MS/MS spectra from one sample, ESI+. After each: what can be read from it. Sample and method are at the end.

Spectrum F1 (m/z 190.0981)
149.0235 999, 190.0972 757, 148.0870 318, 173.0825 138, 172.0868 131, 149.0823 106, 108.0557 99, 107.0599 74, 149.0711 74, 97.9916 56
Ion C10H12N3O+, likely [M+H]+ of C10H11N3O; structure open. Elutes at 510 s.

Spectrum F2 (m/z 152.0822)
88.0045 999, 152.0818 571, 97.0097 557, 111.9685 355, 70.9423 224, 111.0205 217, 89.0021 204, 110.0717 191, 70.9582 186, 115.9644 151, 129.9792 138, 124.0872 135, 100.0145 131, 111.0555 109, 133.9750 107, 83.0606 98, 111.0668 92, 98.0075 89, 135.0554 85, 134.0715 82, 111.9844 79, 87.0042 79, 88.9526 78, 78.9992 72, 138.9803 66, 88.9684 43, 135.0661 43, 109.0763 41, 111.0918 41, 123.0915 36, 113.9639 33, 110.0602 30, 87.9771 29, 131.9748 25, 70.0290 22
Best ion formula, uncertain: C7H10N3O+. Elutes at 512 s.

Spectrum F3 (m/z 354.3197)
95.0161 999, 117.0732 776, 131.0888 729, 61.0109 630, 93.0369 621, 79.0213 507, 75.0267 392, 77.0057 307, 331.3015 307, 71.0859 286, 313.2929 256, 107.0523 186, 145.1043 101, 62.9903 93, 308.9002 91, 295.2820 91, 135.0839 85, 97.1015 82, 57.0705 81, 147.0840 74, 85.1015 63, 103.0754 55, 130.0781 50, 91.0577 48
No confident formula. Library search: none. Elutes at 516 s.

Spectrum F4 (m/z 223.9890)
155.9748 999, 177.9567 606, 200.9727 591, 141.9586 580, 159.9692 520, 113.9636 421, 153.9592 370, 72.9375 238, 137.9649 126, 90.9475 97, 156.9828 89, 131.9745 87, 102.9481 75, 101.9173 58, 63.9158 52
Reads as inorganic or metal-containing ion. Elutes at 516 s.

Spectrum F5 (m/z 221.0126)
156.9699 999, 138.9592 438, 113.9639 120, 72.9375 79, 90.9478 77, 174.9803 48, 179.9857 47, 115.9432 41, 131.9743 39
Reads as inorganic or metal-containing ion. Elutes at 517 s.

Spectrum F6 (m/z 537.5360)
282.2792 999 C18H36NO+, 281.2951 314 C18H37N2+, 299.3058 208 C18H39N2O+, 283.2834 53, 537.5332 28 C34H69N2O2+ precursor, 194.8282 26, 485.8527 25, 116.0687 24, 136.8318 24, 510.5561 23, 194.8097 23, 99.0555 22, 206.8897 21
[M+H]+ of C34H68N2O2; a weak lead is N-[2-(hexadecanoylamino)ethyl]hexadecanamide, CCCCCCCCCCCCCCCC(=O)NCCNC(=O)CCCCCCCCCCCCCCC or something close to it. Elutes at 518 s.
Possible structures for C34H68N2O2 [M+H]+ (probability): N-[2-(hexadecanoylamino)ethyl]hexadecanamide, CCCCCCCCCCCCCCCC(=O)NCCNC(=O)CCCCCCCCCCCCCCC, p=0.67; other, p=0.33

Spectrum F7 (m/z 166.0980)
124.0872 999 C6H10N3+ (loss of C2H2O), 142.9672 745, 166.0976 719 C8H12N3O+ precursor, 125.0822 449, 148.0870 227 C8H10N3+ (loss of H2O), 83.0606 198 C4H7N2+ (loss of C4H5NO), 125.9646 154, 84.9600 143, 107.0606 135 C6H7N2+ (loss of C2H5NO), 125.0711 127 C6H9N2O+ (loss of C2H3N), 149.0708 109 C8H9N2O+ (loss of NH3), 102.9481 91, 143.9672 86, 149.0825 83, 116.9719 82, 84.9377 79, 115.9640 67, 84.0446 52 C4H6NO+ (loss of C4H6N2), 150.0659 52 C7H8N3O+ (loss of CH4), 95.0494 47 C6H7O+ (loss of C2H5N3), 83.9299 31, 59.0609 31, 84.9460 31, 123.0915 31, 126.0664 30, 102.9554 29, 119.9511 29, 67.0293 27, 125.9723 27, 102.9704 26, 133.9748 24
Ion C8H12N3O+, likely [M+H]+ of C8H11N3O; structure open. Elutes at 518 s.

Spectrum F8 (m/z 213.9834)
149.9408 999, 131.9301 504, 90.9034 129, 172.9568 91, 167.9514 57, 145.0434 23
Reads as inorganic or metal-containing ion. Elutes at 518 s.

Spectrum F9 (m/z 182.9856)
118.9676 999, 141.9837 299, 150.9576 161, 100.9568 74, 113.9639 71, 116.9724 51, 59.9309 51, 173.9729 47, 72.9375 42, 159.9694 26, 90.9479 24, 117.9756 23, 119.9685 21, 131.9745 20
Reads as inorganic or metal-containing ion. Elutes at 519 s.

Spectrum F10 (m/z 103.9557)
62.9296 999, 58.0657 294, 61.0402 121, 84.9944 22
Reads as inorganic or metal-containing ion. A better scan would help confirm this. Elutes at 520 s.

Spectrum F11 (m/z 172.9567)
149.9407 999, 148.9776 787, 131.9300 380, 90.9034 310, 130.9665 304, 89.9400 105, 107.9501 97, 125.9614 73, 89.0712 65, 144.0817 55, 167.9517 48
Reads as inorganic or metal-containing ion. Elutes at 521 s.

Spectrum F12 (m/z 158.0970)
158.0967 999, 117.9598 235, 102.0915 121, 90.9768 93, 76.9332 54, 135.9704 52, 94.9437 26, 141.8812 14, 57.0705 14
Reads as inorganic or metal-containing ion. A better scan would help confirm this. Elutes at 522 s.

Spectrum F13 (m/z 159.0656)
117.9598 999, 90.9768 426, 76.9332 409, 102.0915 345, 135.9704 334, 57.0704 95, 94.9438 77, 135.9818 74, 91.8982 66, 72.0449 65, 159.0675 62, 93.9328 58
Reads as inorganic or metal-containing ion. Elutes at 524 s.

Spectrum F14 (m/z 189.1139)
189.1145 999 C10H13N4+ precursor, 149.0237 569, 148.0872 256 C8H10N3+ (loss of C2H3N), 172.0869 211 C10H10N3+ (loss of NH3), 107.0606 119 C6H7N2+ (loss of C4H6N2), 149.0827 63 C7H9N4+ (loss of C3H4), 149.0717 46, 108.0556 43 C5H6N3+ (loss of C5H7N), 161.1083 42, 173.0830 36 C9H9N4+ (loss of CH4), 147.0556 32, 131.0602 31 C8H7N2+ (loss of C2H6N2), 56.0871 26, 59.9363 26
Composition C10H13N4+; not identified further. Elutes at 524 s.

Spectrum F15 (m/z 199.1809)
74.0969 999 C4H12N+ (loss of C7H11NO), 117.9596 610, 100.0757 403 C5H10NO+ (loss of C6H13N), 199.1817 284 C11H23N2O+ precursor, 158.1549 203 C9H20NO+ (loss of C2H3N), 135.9707 186, 115.9654 77, 72.0449 59 C3H6NO+ (loss of C8H17N), 116.9621 53, 102.0921 50 C5H12NO+ (loss of C6H11N), 146.9622 45, 89.0198 43, 104.9413 39
Ion C11H23N2O+, likely [M+H]+ of C11H22N2O; structure open. Elutes at 525 s.
Possible structures for C11H22N2O [M+H]+ (probability): 3-cyclohexyl-1,1-diethylurea, CCN(CC)C(=O)NC1CCCCC1, p=0.49; other, p=0.51

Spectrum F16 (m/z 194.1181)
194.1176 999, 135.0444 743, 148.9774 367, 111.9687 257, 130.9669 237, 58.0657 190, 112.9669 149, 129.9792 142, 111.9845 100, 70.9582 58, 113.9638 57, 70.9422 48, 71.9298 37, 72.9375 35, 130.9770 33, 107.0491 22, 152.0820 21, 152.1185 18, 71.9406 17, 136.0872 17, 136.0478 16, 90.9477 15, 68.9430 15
Ion C11H16NO2+, likely [M]+ of C11H16NO2; structure open. Elutes at 526 s.

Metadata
Mass spectrometer: Q Exactive
Run details: material: Sigma chemical standard mixture; run type: standard; method: C18 reversed-phase UHPLC, Q Exactive, LC-MS/MS
Project: ONR - Primary - Standards
